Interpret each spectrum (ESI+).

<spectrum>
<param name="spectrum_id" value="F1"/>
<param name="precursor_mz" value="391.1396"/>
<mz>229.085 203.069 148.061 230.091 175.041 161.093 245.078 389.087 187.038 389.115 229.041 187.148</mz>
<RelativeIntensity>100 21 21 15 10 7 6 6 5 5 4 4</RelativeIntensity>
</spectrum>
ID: C20H23O8+; most likely C20H22O8 as [M+H]+. No structure assigned. Eluted at 2.6 min.

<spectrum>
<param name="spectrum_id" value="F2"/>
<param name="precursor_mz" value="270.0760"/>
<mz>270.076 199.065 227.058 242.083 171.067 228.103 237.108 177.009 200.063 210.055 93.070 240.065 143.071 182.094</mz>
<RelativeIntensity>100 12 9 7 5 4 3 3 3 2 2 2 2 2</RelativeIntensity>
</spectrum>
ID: Ion formula probably C15H12NO4+. Eluted at 2.6 min.

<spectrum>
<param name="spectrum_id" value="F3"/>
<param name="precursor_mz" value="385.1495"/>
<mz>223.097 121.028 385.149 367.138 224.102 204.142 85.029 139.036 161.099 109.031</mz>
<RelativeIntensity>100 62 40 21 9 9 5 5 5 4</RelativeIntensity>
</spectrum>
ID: Ion formula probably C18H25O9+. This scan alone may not settle the call. Eluted at 2.7 min.

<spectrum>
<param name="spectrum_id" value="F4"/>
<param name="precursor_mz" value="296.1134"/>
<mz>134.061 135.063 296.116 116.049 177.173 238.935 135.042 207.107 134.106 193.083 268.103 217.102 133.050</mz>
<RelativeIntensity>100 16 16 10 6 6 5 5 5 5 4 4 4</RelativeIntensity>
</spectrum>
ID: C14H18NO6+; most likely C14H17NO6 as [M+H]+. No structure assigned. Eluted at 2.7 min.

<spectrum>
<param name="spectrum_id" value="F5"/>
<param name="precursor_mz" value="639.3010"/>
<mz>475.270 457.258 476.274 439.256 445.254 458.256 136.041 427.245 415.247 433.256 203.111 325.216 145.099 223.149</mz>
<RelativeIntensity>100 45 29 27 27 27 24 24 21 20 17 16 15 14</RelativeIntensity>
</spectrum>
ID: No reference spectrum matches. Formula: undetermined. Eluted at 2.8 min.

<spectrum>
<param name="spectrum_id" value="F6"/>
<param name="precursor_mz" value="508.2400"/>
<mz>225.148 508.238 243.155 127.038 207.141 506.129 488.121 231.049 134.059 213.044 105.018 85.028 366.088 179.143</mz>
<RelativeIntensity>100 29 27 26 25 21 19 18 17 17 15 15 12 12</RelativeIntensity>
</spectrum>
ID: Ion formula probably C22H38NO12+. This scan alone may not settle the call. Eluted at 2.8 min.

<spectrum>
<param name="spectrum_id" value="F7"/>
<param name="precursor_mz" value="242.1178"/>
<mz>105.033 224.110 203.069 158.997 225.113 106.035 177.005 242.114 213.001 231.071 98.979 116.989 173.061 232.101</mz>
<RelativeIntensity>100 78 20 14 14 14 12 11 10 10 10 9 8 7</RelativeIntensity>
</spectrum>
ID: Composition C15H16NO2+; not identified further. Eluted at 2.8 min.

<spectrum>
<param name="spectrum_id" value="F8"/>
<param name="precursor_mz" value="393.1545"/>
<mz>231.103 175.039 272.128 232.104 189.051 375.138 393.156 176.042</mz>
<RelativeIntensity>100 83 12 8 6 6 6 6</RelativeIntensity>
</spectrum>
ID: C20H25O8+; most likely C20H24O8 as [M+H]+. No structure assigned. Eluted at 3.0 min.
Chance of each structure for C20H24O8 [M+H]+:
- CC(C)=CCc1cc2ccc(=O)oc2cc1OC1OC(CO)C(O)C(O)C1O, p=14%
- CC(C)=CCc1c(OC2(O)C(CO)OCC(O)C2O)ccc2ccc(=O)oc12, p=7%
- CC(C)=CCc1ccc2oc(=O)c(OC3OC(CO)C(O)C(O)C3O)cc2c1, p=5%
- CC(C)=CCc1c(OC2OC(CO)C(O)C(O)C2O)ccc2ccc(=O)oc12, p=4%
- none of these, p=70%

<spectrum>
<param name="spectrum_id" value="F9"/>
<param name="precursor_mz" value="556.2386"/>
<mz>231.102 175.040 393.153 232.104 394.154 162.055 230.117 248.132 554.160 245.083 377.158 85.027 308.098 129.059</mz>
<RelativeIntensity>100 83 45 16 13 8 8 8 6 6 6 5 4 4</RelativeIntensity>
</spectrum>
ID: Ion formula probably C26H38NO12+. This ion alone may not settle the call. Eluted at 3.0 min.

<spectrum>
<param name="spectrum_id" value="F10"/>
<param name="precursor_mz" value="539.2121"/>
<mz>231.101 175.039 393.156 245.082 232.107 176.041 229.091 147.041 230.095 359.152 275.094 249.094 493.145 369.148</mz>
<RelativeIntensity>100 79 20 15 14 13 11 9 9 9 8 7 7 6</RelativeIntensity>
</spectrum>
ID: C26H35O12+; most likely C26H34O12 as [M+H]+. No structure assigned. Eluted at 3.0 min.

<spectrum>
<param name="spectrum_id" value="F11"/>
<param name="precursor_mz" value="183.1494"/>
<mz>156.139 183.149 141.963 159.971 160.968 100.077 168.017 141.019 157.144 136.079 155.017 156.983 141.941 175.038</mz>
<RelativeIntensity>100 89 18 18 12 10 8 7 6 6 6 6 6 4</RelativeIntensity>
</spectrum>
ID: C10H19N2O+; most likely C10H18N2O as [M+H]+. No structure assigned. This scan alone may not settle the call. Eluted at 3.0 min.

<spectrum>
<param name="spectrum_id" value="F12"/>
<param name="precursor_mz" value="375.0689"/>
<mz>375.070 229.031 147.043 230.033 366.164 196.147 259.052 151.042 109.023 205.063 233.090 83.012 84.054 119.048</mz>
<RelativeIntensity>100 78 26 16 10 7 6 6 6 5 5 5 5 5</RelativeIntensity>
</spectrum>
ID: C16H16NaO9+; most likely C16H16O9 as [M+Na]+. No structure assigned. Eluted at 3.0 min.
Chance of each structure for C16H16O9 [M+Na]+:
- COC(=O)CC(C(=O)O)C(OC(=O)C=Cc1ccc(O)cc1)C(=O)O, p=14%
- none of these, p=86%

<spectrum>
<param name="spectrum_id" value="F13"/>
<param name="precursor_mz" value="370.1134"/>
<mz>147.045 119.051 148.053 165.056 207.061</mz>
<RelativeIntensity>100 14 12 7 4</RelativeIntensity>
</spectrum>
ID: C16H20NO9+; most likely C16H16O9 as [M+NH4]+. No structure assigned. This ion alone may not settle the call. Eluted at 3.0 min.

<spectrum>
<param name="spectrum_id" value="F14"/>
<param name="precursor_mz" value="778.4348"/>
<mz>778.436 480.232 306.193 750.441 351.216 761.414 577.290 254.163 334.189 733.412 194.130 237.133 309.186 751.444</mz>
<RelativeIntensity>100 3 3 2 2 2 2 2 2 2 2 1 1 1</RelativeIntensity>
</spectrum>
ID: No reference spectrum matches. Formula: undetermined. Mass differences fit CO to 750.441, CH3NO to 733.412. Eluted at 3.1 min.

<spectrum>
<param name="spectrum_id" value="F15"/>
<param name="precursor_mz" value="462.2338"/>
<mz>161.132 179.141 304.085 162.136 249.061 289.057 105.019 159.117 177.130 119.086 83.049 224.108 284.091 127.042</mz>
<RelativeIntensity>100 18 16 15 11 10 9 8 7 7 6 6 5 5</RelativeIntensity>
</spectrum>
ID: Ion formula probably C21H36NO10+. Eluted at 3.1 min.

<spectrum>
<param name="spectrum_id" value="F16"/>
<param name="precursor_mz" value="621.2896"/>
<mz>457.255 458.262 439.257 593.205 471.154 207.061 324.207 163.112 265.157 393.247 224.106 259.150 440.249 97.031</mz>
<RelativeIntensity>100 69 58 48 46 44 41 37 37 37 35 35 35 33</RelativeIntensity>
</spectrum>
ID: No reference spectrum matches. Formula: undetermined. Small ions: 163.112 C11H15O+. Eluted at 3.1 min.

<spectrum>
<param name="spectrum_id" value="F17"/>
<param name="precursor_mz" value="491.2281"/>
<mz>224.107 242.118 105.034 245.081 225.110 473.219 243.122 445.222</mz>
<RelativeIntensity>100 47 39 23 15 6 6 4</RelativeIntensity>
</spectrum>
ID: Ion formula probably C26H35O9+. This spectrum alone may not be enough to confirm it. Much of the strong signal is not assigned to this ion. Eluted at 3.1 min.

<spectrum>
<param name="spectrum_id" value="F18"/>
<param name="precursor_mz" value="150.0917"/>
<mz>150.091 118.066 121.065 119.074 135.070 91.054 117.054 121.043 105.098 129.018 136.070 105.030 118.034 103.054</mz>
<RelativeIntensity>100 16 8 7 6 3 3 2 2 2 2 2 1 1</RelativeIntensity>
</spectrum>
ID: Ion formula probably C9H12NO+. This spectrum alone may not be enough to confirm it. Eluted at 3.3 min.
Chance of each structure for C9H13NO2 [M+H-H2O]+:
- 2-amino-1-(4-methoxyphenyl)ethan-1-ol, COc1ccc(C(O)CN)cc1, p=36%
- none of these, p=64%

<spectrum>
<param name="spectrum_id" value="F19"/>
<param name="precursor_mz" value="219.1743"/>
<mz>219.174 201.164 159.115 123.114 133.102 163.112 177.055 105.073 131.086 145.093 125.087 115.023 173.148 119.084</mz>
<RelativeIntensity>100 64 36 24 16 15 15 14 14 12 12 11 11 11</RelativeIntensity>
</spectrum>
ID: Composition C15H23O+; not identified further. Eluted at 3.3 min.

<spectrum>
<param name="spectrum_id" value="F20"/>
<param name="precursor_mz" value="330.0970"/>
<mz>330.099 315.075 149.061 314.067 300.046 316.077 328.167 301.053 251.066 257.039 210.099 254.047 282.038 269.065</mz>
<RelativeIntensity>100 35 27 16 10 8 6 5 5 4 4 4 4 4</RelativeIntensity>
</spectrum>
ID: Ion formula probably C17H16NO6+. This scan alone may not settle the call. Eluted at 3.4 min.

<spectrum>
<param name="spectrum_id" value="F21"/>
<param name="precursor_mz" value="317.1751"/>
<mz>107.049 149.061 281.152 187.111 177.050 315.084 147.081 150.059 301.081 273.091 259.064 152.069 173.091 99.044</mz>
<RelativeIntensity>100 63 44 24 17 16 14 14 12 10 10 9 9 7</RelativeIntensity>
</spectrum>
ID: Ion formula probably C19H25O4+. Eluted at 3.4 min.

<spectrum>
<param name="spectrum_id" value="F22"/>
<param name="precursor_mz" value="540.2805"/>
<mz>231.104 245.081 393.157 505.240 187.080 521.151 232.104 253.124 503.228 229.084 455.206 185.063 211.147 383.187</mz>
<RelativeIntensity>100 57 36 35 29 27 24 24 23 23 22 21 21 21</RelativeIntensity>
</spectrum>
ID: Ion formula probably C27H42NO10+. Eluted at 3.4 min.

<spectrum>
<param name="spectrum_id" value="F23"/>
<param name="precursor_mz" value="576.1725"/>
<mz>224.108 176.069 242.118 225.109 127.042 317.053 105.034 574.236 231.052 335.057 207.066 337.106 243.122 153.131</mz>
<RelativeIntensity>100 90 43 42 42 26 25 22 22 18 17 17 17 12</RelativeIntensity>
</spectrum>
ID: C27H30NO13+; most likely C27H29NO13 as [M+H]+. No structure assigned. This scan alone may not settle the call. Eluted at 3.4 min.

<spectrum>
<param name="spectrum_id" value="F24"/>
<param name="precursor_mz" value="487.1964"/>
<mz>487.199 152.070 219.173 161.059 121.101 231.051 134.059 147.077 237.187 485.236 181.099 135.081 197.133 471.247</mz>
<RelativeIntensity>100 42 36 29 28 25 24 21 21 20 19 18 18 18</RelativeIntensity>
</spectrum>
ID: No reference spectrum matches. Formula: undetermined. Small ions: 121.101 C9H13+. Eluted at 3.4 min.

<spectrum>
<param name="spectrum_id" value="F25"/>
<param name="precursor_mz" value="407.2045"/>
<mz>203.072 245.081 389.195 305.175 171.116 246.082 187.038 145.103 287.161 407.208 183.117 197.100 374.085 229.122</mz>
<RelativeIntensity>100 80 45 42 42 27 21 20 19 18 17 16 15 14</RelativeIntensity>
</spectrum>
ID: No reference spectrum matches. Formula: undetermined. Mass differences fit H2O to 389.195. Eluted at 3.4 min.

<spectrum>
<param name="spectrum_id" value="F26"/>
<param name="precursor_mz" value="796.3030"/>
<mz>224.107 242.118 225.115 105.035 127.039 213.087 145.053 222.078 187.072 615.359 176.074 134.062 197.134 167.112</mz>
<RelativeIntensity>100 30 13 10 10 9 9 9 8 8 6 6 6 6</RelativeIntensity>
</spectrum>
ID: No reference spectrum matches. Formula: undetermined. Small ions: 127.039 C6H7O3+. Eluted at 3.4 min.

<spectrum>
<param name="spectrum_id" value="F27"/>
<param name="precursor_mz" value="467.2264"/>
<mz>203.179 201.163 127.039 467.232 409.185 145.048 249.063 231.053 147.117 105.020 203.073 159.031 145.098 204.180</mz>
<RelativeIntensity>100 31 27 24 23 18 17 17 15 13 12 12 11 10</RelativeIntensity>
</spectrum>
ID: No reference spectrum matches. Formula: undetermined. Small ions: 147.117 C11H15+, 127.039 C6H7O3+. Eluted at 3.5 min.

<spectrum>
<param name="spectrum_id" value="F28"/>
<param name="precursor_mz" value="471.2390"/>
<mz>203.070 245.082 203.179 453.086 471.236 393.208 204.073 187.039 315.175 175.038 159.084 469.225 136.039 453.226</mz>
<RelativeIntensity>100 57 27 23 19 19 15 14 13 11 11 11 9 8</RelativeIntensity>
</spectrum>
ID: Ion formula probably C27H35O7+. This scan alone may not settle the call. Eluted at 3.6 min.
Chance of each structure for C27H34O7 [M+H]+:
- COC(=O)CC1C(C)(C)C(O)C2CC3C4=CC(=O)OC(c5ccoc5)C4(C)CCC3C1(C)C2=O, p=10%
- none of these, p=90%

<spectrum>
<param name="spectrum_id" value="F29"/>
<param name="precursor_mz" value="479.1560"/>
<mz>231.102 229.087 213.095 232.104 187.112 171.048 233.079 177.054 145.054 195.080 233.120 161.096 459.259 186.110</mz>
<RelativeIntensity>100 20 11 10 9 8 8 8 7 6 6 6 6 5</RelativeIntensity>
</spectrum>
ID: Ion formula probably C23H27O11+. This scan alone may not settle the call. Eluted at 3.6 min.

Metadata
Species: Citrus sinensis
MS platform: maXis 4G
Preparation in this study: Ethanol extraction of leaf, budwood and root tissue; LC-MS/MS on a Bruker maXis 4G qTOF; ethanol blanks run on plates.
Study design: Ethanol extracts of sweet orange (Citrus sinensis) trees from Florida orchards were profiled by LC-MS to study citrus greening (HLB). Trees classed as survivors, sick or non-survivors were sampled across groves, rootstocks and scions, in leaf, budwood and root tissue over two years.
Run details: material: Roots; extract: ethanol; health: Sick; strain: Valencia scion; genotype: rootstock Swingle; setting: orchard grove; disease rating: 4
Project: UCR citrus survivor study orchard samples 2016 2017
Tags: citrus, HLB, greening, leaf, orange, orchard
